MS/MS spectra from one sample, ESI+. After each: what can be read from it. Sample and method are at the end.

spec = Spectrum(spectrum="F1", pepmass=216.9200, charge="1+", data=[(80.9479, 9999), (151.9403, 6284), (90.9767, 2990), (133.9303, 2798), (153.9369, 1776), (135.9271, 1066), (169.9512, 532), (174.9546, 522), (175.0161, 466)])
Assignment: Likely inorganic or metal-containing ion. RT = 520 s

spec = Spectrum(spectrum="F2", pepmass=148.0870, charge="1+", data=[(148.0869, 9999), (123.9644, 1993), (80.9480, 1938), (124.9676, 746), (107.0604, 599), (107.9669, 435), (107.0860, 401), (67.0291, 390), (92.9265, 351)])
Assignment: Ion formula probably C8H10N3+. A better scan would help confirm this. RT = 521 s

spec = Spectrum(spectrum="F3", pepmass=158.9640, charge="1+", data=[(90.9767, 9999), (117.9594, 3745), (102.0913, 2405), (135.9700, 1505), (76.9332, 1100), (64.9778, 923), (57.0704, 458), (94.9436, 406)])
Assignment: Likely inorganic or metal-containing ion. RT = 521 s

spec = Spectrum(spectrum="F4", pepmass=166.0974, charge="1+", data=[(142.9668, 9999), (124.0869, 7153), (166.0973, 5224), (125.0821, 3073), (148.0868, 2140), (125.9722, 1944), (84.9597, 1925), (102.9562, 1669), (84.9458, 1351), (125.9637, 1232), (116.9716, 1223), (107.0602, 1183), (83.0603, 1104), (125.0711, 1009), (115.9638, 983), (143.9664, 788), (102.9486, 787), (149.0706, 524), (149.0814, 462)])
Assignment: C8H12N3O+; most likely C8H11N3O as [M+H]+. No structure assigned. RT = 522 s

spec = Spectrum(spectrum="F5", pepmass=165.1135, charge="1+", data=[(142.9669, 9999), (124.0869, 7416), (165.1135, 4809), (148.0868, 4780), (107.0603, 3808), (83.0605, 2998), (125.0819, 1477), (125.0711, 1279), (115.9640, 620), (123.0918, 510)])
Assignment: Ion formula probably C8H13N4+. RT = 525 s.
Peak formulas, by exact mass: m/z 165.1135 C8H13N4+ (precursor); m/z 148.0868 C8H10N3+ (NH3 lost); m/z 125.0819 C5H9N4+ (C3H4 lost); m/z 124.0869 C6H10N3+ (C2H3N lost); m/z 123.0918 C7H11N2+ (CH2N2 lost); m/z 107.0603 C6H7N2+ (C2H6N2 lost); m/z 83.0605 C4H7N2+ (C4H6N2 lost)

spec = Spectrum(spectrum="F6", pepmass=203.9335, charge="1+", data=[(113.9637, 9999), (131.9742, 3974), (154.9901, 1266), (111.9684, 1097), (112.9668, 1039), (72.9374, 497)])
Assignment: Likely inorganic or metal-containing ion. RT = 527 s

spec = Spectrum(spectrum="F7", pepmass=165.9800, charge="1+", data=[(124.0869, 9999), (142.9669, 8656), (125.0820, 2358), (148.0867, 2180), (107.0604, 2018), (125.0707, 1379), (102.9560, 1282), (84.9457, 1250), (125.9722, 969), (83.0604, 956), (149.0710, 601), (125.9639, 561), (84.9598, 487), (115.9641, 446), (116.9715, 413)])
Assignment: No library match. No formula scored well. RT = 529 s

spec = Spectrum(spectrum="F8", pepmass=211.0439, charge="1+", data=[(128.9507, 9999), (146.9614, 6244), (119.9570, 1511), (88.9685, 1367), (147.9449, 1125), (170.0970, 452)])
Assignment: Likely inorganic or metal-containing ion. RT = 529 s

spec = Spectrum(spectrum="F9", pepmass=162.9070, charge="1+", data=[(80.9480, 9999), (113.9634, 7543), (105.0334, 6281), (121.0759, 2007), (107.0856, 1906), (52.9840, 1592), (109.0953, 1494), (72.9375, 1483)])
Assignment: Likely inorganic or metal-containing ion. RT = 530 s

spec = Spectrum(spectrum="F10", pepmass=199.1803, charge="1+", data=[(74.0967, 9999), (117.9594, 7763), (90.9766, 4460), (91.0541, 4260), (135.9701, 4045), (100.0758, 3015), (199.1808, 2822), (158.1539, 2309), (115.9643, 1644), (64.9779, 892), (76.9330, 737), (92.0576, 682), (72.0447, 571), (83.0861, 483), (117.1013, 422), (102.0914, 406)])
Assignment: Ion formula probably C11H23N2O+. RT = 531 s.
Peak formulas, by exact mass: m/z 199.1808 C11H23N2O+ (precursor); m/z 158.1539 C9H20NO+ (C2H3N lost); m/z 117.1013 C5H13N2O+ (C6H10 lost); m/z 102.0914 C5H12NO+ (C6H11N lost); m/z 100.0758 C5H10NO+ (C6H13N lost); m/z 91.0541 C7H7+; m/z 83.0861 C6H11+; m/z 74.0967 C4H12N+; m/z 72.0447 C3H6NO+
Structure candidates for C11H22N2O [M+H]+, most likely first: 3-cyclohexyl-1,1-diethylurea, CCN(CC)C(=O)NC1CCCCC1 0.49; none of these 0.51

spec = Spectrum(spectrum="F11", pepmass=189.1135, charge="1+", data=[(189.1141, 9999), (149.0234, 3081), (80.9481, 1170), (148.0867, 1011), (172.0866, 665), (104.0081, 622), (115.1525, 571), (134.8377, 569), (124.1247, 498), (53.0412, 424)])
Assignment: Ion formula probably C10H13N4+. RT = 534 s

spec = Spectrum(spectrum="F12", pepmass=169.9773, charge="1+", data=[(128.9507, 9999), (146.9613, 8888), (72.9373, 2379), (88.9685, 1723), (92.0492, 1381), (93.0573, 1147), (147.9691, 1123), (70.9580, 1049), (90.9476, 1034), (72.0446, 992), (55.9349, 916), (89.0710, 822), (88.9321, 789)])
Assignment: Likely inorganic or metal-containing ion. RT = 535 s

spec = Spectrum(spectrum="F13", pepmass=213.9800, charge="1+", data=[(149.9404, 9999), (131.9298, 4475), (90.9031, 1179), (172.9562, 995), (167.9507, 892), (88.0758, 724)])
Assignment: Likely inorganic or metal-containing ion. RT = 536 s

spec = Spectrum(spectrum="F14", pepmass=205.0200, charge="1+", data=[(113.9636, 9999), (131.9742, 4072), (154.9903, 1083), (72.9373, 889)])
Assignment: Likely inorganic or metal-containing ion. RT = 536 s

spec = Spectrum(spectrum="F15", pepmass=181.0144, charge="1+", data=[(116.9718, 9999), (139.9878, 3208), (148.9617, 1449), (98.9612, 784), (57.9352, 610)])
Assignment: Likely inorganic or metal-containing ion. RT = 539 s

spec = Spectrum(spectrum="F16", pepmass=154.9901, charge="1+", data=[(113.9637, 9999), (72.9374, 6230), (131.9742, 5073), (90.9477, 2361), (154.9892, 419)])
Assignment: Likely inorganic or metal-containing ion. RT = 542 s

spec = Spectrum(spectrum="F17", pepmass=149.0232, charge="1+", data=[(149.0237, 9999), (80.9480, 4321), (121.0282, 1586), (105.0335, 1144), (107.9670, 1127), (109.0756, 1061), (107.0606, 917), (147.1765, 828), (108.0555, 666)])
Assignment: Ion formula probably C8H5O3+. RT = 543 s

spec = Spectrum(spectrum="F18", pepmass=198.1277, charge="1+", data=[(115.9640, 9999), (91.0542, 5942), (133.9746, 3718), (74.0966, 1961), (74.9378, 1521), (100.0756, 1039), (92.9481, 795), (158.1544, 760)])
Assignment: Ion formula C14H16N+; adduct and structure open. Much of the strong signal is not assigned to this ion. RT = 544 s

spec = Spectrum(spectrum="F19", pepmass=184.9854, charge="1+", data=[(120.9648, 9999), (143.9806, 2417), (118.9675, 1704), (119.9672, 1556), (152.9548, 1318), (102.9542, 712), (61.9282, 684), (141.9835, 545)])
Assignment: Likely inorganic or metal-containing ion. RT = 544 s

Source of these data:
Instrument: Q Exactive
Run type: blank
Dataset: Fecal characterization test dataset
